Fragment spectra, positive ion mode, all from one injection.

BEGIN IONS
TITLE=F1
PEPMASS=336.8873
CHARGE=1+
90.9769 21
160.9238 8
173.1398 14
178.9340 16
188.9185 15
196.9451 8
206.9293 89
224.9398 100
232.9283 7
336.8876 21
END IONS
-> Reads as inorganic or metal-containing ion. (p = 0.80). Eluted at 0.2 min.

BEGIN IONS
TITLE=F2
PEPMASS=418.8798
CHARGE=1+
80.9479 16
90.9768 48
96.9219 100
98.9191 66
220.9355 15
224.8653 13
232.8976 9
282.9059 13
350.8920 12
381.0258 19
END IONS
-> Reads as inorganic or metal-containing ion. (p = 0.80). Eluted at 0.2 min.

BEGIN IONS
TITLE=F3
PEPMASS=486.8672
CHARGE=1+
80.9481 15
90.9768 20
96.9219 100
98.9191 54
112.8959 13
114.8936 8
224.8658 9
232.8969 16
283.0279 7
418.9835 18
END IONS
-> Reads as inorganic or metal-containing ion. (p = 0.80). Eluted at 0.2 min.

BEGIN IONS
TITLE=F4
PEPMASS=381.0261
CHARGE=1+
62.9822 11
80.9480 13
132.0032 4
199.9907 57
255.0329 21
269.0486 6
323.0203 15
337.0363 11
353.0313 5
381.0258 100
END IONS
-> Tentative composition C14H10ClF4N2O4+. (p = 0.64). Eluted at 0.3 min.
Ranked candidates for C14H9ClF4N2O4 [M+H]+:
- 23% flufenpyr, Cc1c(C(F)(F)F)cnn(-c2cc(OCC(=O)O)c(Cl)cc2F)c1=O
- 77% something else
Fragment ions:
- 381.0258 = C14H10ClF4N2O4+ precursor
- 353.0313 = C13H10ClF4N2O3+
- 337.0363 = C13H10ClF4N2O2+
- 323.0203 = C12H8ClF4N2O2+
- 269.0486 = C12H9F2NO4+•
- 255.0329 = C11H9ClFN2O2+

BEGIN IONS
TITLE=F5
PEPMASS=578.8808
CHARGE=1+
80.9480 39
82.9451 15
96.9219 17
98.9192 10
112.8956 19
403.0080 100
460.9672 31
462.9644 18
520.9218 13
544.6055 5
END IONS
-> Reads as inorganic or metal-containing ion. (p = 0.80). Eluted at 0.3 min.

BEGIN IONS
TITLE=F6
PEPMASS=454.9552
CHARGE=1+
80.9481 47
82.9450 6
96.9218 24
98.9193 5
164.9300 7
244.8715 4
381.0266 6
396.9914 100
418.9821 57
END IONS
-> Reads as inorganic or metal-containing ion. (p = 0.80). Eluted at 0.3 min.

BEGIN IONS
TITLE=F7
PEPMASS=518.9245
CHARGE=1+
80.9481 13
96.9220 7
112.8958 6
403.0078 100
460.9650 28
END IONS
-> Reads as inorganic or metal-containing ion. (p = 0.80). Eluted at 0.3 min.

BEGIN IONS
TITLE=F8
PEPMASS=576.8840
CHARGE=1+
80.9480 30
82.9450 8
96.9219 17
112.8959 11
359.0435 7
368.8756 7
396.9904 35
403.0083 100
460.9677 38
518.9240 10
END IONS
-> Reads as inorganic or metal-containing ion. (p = 0.80). Eluted at 0.3 min.

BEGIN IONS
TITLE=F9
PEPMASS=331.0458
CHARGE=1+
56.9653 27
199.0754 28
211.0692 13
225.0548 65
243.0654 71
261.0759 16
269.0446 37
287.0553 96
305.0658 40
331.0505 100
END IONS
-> Neutral losses: CO2 to 287.0553. Eluted at 0.3 min.

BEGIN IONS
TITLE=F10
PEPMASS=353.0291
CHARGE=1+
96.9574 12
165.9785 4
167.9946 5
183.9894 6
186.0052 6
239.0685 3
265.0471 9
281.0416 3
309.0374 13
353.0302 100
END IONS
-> Reads as calcium adduct ion (CaC13H12N3O5Na+). (p = 0.70). Eluted at 0.4 min.

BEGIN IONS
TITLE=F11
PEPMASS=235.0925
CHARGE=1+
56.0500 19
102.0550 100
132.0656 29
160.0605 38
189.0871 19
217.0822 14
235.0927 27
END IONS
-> [M+H]+ of C8H14N2O6, probably Ethylenediaminetriacetic acid, O=C(O)CNCCN(CC(=O)O)CC(=O)O. Likely class: Carboxylic acids and derivatives. (p = 0.71). Eluted at 0.4 min.
Ranked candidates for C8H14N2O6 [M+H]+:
- 71% Ethylenediaminetriacetic acid, O=C(O)CNCCN(CC(=O)O)CC(=O)O
- 29% something else
Fragment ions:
- 235.0927 = C8H15N2O6+ precursor
- 217.0822 = C8H13N2O5+
- 189.0871 = C7H13N2O4+
- 160.0605 = C6H10NO4+ from *CCN(CC(=O)O)CC(=O)O
- 132.0656 = C5H10NO3+
- 102.0550 = C4H8NO2+ from *CCNCC(=O)O
- 56.0500 = C3H6N+

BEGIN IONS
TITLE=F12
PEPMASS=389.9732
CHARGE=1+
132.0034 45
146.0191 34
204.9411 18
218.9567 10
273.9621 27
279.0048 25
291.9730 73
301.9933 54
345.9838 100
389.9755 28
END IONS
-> Neutral losses: CO2 to 345.9838. Eluted at 0.4 min.

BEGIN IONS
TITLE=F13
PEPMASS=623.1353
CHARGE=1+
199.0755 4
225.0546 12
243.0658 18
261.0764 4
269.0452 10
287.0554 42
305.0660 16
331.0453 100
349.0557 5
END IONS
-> Candidate ion formulas, none certain: C38H23O9+, score 0.33. Eluted at 0.4 min.

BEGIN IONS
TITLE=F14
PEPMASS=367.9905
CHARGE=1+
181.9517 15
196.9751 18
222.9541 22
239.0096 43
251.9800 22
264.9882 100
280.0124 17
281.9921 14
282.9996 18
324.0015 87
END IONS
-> Reads as metal adduct ion. (p = 0.78). Eluted at 0.4 min.

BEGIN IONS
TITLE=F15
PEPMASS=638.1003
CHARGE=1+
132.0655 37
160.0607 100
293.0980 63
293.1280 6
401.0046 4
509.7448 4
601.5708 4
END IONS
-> Small ions: 160.0607 C6H10NO4+, 132.0655 C5H10NO3+. Eluted at 0.4 min.

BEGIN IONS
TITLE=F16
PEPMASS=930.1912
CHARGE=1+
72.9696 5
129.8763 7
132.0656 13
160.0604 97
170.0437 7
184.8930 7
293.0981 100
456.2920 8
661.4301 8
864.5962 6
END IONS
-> Small ions: 160.0604 C6H10NO4+, 132.0656 C5H10NO3+. Eluted at 0.5 min.

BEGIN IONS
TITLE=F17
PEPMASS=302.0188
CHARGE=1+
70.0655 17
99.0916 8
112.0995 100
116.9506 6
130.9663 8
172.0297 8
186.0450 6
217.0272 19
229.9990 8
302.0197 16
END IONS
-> Small ions: 99.0916 C5H11N2+, 70.0655 C4H8N+. Often a marker: 70.0655 (proline immonium); isomers are possible. Eluted at 0.5 min.

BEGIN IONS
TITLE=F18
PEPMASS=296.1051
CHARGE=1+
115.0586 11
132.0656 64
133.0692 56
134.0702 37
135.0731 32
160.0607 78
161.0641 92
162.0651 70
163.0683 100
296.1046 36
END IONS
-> Small ions: 132.0656 C5H10NO3+. Eluted at 0.5 min.

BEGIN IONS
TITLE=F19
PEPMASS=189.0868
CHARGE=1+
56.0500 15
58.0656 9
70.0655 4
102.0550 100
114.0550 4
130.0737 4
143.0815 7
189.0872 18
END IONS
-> Tentatively 2-[3-(carboxymethyl)imidazolidin-1-yl]acetic acid, O=C(O)CN1CCN(CC(=O)O)C1 (C7H12N2O4, [M+H]+). (p = 0.63). Eluted at 0.5 min.
Ranked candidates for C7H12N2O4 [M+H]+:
- 63% 2-[3-(carboxymethyl)imidazolidin-1-yl]acetic acid, O=C(O)CN1CCN(CC(=O)O)C1
- 37% something else
Fragment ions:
- 189.0872 = C7H13N2O4+ precursor
- 143.0815 = C6H11N2O2+
- 114.0550 = C5H8NO2+
- 102.0550 = C4H8NO2+
- 70.0655 = C4H8N+
- 58.0656 = C3H8N+
- 56.0500 = C3H6N+

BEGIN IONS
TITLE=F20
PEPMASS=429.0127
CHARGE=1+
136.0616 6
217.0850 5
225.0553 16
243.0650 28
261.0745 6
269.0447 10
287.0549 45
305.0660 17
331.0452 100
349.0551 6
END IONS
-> Candidate ion formulas, none certain: C16H13O12S+, score 0.25. Small ions: 136.0616 C5H6N5+. Eluted at 0.5 min.

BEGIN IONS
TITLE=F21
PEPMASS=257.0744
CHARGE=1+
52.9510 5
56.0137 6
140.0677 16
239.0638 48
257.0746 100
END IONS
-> Tentative composition C8H14N2NaO6+. This ion alone may not settle the call. (p = 0.62). Eluted at 0.6 min.
Fragment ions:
- 257.0746 = C8H14N2NaO6+ precursor
- 239.0638 = C8H12N2NaO5+
- 140.0677 = C5H11NNaO2+
- 56.0137 = C2H2NO+

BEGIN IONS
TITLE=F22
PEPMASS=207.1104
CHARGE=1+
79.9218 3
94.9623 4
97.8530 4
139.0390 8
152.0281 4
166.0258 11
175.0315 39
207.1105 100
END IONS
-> Tentative composition C9H16N2NaO2+. This ion alone may not settle the call. Eluted at 0.7 min.

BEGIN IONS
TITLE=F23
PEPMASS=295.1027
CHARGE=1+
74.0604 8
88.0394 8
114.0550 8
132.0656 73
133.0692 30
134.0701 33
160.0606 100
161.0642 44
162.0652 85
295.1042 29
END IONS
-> Small ions: 160.0606 C6H10NO4+, 132.0656 C5H10NO3+, 114.0550 C5H8NO2+, 88.0394 C3H6NO2+, 74.0604 C3H8NO+. Eluted at 0.8 min.

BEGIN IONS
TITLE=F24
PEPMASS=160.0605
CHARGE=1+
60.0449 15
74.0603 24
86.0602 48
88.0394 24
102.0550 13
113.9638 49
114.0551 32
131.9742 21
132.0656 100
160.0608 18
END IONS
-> Tentative composition C6H10NO4+. Possibly formed in the source. (p = 0.75). Eluted at 0.9 min.
Fragment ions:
- 160.0608 = C6H10NO4+ precursor
- 132.0656 = C5H10NO3+
- 114.0551 = C5H8NO2+
- 102.0550 = C4H8NO2+
- 88.0394 = C3H6NO2+
- 86.0602 = C4H8NO+
- 74.0603 = C3H8NO+
- 60.0449 = C2H6NO+

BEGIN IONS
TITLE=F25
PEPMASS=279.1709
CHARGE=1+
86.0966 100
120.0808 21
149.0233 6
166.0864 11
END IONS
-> [M+H]+ of C15H22N2O3; a weak lead is H-Leu-Phe-OH, CC(C)CC(N)C(=O)NC(Cc1ccccc1)C(=O)O or something close to it. Likely class: Carboxylic acids and derivatives. (p = 0.52). Eluted at 2.5 min.
Ranked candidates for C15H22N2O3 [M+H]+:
- 52% H-Leu-Phe-OH, CC(C)CC(N)C(=O)NC(Cc1ccccc1)C(=O)O
- 6% H-Ile-Phe, CCC(C)C(N)C(=O)NC(Cc1ccccc1)C(=O)O
- 42% something else
Fragment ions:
- 166.0864 = C9H12NO2+
- 149.0233 = C8H5O3+
- 120.0808 = C8H10N+
- 86.0966 = C5H12N+

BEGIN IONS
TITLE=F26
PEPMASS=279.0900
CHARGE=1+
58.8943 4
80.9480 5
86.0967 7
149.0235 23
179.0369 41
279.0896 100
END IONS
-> Candidate ion formulas, none certain: C14H16ClN2O2+, score 0.78. If right, neutral C14H15ClN2O2, [M+H]+. Assuming C14H16ClN2O2+: fragment formulas: 179.0369 C9H8ClN2+, 86.0967 C5H12N+. Eluted at 2.6 min.

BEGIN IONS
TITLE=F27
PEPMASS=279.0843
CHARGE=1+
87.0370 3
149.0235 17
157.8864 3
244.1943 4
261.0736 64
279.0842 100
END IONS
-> Ion C12H16NaO6+, likely [M+Na]+ of C12H16O6; structure open. (p = 0.74). Eluted at 2.8 min.
Fragment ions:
- 279.0842 = C12H16NaO6+ precursor
- 261.0736 = C12H14NaO5+
- 149.0235 = C8H5O3+

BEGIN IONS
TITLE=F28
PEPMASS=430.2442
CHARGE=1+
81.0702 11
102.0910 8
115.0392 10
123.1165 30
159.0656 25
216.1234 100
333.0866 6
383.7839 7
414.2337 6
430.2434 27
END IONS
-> [M+H]+ of C21H35NO8, probably COC(=O)CCC(=O)OCCN1C(C)(C)CC(OC(=O)CCC(=O)OC)CC1(C)C. (p = 0.74). Eluted at 2.9 min.
Ranked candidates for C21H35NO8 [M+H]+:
- 74% COC(=O)CCC(=O)OCCN1C(C)(C)CC(OC(=O)CCC(=O)OC)CC1(C)C
- 26% something else
Fragment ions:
- 430.2434 = C21H36NO8+ precursor
- 216.1234 = C10H18NO4+
- 159.0656 = C7H11O4+ from *CCOC(=O)CCC(=O)OC
- 123.1165 = C9H15+
- 115.0392 = C5H7O3+ from *C(=O)CCC(=O)OC
- 102.0910 = C5H12NO+
- 81.0702 = C6H9+

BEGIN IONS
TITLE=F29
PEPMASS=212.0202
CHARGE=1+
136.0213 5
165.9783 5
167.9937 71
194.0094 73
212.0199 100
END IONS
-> [M+H]+ of C9H9NOS2, probably 2-(1,3-benzothiazol-2-ylsulfanyl)ethanol, OCCSc1nc2ccccc2s1. Likely class: Benzothiazoles. (p = 0.79). Eluted at 3.6 min.
Ranked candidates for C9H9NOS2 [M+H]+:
- 79% 2-(1,3-benzothiazol-2-ylsulfanyl)ethanol, OCCSc1nc2ccccc2s1
- 21% something else
Fragment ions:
- 212.0199 = C9H10NOS2+ precursor
- 194.0094 = C9H8NS2+
- 167.9937 = C7H6NS2+
- 165.9783 = C7H4NS2+
- 136.0213 = C7H6NS+ from *c1nc2ccccc2s1

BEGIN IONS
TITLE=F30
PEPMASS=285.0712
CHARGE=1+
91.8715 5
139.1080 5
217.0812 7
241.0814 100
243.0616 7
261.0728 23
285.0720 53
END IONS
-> Candidate ion formulas, none certain: C14H18ClO2S+, score 0.10. Neutral losses: CO2 to 241.0814. Eluted at 3.9 min.

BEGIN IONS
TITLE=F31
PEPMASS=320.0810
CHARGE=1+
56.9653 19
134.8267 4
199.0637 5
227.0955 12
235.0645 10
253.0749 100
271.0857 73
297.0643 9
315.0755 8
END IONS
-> Reads as metal adduct ion. (p = 0.54). Eluted at 3.9 min.

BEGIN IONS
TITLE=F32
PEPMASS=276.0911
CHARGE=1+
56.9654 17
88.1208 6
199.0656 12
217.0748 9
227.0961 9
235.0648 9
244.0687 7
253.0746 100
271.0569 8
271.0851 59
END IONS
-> Reads as metal adduct ion. (p = 0.69). Eluted at 3.9 min.

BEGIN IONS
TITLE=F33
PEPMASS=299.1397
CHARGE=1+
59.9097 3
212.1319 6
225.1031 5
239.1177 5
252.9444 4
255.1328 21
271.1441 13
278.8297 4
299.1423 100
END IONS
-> Neutral losses: CO to 271.1441, C2H4O2 to 239.1177. Eluted at 4.2 min.

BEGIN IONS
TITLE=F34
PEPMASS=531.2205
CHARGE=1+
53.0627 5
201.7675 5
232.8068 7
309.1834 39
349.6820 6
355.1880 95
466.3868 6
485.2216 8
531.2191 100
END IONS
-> Ion C26H36NaO10+, likely [M+Na]+ of C26H36O10; structure open. (p = 0.86). Eluted at 4.4 min.
Fragment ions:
- 531.2191 = C26H36NaO10+ precursor
- 355.1880 = C20H28NaO4+
- 309.1834 = C19H26NaO2+

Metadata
Sample origin: Homo sapiens
Instrument: Q Exactive
This injection: time: 14 days before diet; treatment: Rox diet; clinical group: rheumatoid arthritis; material: blood plasma
Title: Pilot Data - Human Rheumatoid arthritis
MassIVE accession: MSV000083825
